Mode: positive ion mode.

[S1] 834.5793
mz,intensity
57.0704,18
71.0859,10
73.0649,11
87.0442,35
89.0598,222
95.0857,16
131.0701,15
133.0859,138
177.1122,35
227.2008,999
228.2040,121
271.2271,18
Likely CCCCCCCCCCCC(=O)OCCOCCOCCOCCOCCOCCOCCOCCOCCOCCOCCOCCOCCOCCO or a close isomer (C40H80O16, [M+NH4]+). Elutes at 319 s.
Fragment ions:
  89.0598 C4H9O2+
  133.0859 C6H13O3+
  227.2008 C14H27O2+
Structure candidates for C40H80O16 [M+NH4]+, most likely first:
  CCCCCCCCCCCC(=O)OCCOCCOCCOCCOCCOCCOCCOCCOCCOCCOCCOCCOCCOCCO, p=0.75
  other, p=0.25

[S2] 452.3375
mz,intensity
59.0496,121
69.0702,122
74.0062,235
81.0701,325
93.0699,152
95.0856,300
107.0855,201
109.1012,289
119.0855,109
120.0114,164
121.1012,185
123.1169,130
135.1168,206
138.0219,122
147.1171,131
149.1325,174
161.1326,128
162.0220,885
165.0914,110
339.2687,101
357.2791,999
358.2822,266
Ion C26H46NO5+, likely [M+NH4]+ of C26H42O5; structure open. Elutes at 319 s.
Fragment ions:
  59.0496 C3H7O+
  69.0702 C5H9+
  81.0701 C6H9+
  93.0699 C7H9+
  95.0856 C7H11+
  107.0855 C8H11+
  109.1012 C8H13+
  119.0855 C9H11+
  121.1012 C9H13+
  123.1169 C9H15+
  135.1168 C10H15+
  147.1171 C11H15+
  149.1325 C11H17+
  161.1326 C12H17+
  165.0914 C10H13O2+
  339.2687 C24H35O+
  357.2791 C24H37O2+ (loss of C2H9NO3)
Structure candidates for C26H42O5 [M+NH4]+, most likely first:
  CC(=O)OC1CC2CC(O)CCC2(C)C2CCC3(C)C(C(C)CCC(=O)O)CCC3C12, p=0.14
  CC(=O)OC1CC2C(CCC3CC(O)CCC32C)C2CCC(C(C)CCC(=O)O)C12C, p=0.07
  CC(=O)OC1CCC2(C)C3CCC4(C)C(C(C)CCC(=O)O)CCC4C3CCC2(O)C1, p=0.03
  other, p=0.76

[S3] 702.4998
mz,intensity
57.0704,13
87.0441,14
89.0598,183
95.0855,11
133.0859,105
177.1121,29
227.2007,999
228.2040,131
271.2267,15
Likely CCCCCCCCCCCC(=O)OCCOCCOCCOCCOCCOCCOCCOCCOCCOCCOCCO or a close isomer (C34H68O13, [M+NH4]+). Elutes at 320 s.
Fragment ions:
  89.0598 C4H9O2+
  133.0859 C6H13O3+
  227.2007 C14H27O2+
Structure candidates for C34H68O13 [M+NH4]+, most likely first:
  CCCCCCCCCCCC(=O)OCCOCCOCCOCCOCCOCCOCCOCCOCCOCCOCCO, p=0.76
  other, p=0.24

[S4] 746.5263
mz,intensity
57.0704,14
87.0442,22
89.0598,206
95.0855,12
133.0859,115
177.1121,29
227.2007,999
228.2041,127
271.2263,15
Likely CCCCCCCCCCCC(=O)OCCOCCOCCOCCOCCOCCOCCOCCOCCOCCOCCOCCO or a close isomer (C36H72O14, [M+NH4]+). Class: Fatty Acyls. Elutes at 320 s.
Fragment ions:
  89.0598 C4H9O2+
  133.0859 C6H13O3+
  227.2007 C14H27O2+
Structure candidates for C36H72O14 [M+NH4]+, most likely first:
  CCCCCCCCCCCC(=O)OCCOCCOCCOCCOCCOCCOCCOCCOCCOCCOCCOCCO, p=0.71
  other, p=0.29

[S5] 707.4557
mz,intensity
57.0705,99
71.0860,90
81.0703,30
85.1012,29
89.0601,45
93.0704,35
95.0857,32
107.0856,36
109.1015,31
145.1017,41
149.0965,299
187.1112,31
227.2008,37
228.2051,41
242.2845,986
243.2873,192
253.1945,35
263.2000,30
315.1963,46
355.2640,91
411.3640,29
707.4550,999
The ion is C34H68NaO13+. Another ion of the same compound would help confirm this. Elutes at 320 s.

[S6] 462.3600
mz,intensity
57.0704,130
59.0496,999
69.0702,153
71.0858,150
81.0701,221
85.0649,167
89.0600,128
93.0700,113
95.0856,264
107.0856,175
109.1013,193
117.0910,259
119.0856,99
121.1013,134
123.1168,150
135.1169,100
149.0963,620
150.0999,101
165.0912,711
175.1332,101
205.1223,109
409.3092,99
Candidate ion formulas, none certain: C28H48NO4+, score 0.73. If C28H48NO4+: fragments: 409.3092 C28H41O2+, 205.1223 C13H17O2+, 175.1332 C9H19O3+, 165.0912 C10H13O2+, 149.0963 C10H13O+, 135.1169 C10H15+, 123.1168 C9H15+, 121.1013 C9H13+, 119.0856 C9H11+, 117.0910 C6H13O2+, 109.1013 C8H13+, 107.0856 C8H11+, 95.0856 C7H11+, 93.0700 C7H9+, 85.0649 C5H9O+, 81.0701 C6H9+, 71.0858 C5H11+, 69.0702 C5H9+, 59.0496 C3H7O+, 57.0704 C4H9+. Elutes at 320 s.

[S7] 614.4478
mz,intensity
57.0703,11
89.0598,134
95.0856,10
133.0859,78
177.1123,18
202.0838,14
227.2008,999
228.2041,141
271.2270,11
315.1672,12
[M+NH4]+ of C30H60O11; a weak lead is CCCCCCCCCCCC(=O)OCCOCCOCCOCCOCCOCCOCCOCCOCCO or something close to it. Elutes at 320 s.
Fragment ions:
  89.0598 C4H9O2+
  133.0859 C6H13O3+
  227.2008 C14H27O2+
Structure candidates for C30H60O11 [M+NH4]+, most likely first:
  CCCCCCCCCCCC(=O)OCCOCCOCCOCCOCCOCCOCCOCCOCCO, p=0.68
  other, p=0.32

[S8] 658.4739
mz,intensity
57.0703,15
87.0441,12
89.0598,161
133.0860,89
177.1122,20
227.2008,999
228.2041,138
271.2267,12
[M+NH4]+ of C32H64O12; a weak lead is CCCCCCCCCCCC(=O)OCCOCCOCCOCCOCCOCCOCCOCCOCCOCCO or something close to it. Class: Fatty Acyls. Elutes at 321 s.
Fragment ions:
  89.0598 C4H9O2+
  133.0860 C6H13O3+
  227.2008 C14H27O2+
Structure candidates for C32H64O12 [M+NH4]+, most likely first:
  CCCCCCCCCCCC(=O)OCCOCCOCCOCCOCCOCCOCCOCCOCCOCCO, p=0.69
  other, p=0.31

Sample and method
Source: Rattus norvegicus
Instrument: Q Exactive
Study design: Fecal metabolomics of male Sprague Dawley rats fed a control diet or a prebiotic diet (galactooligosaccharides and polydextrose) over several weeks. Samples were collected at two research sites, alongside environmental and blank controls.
Run details: material: feces
Data set: ONR RatStudy
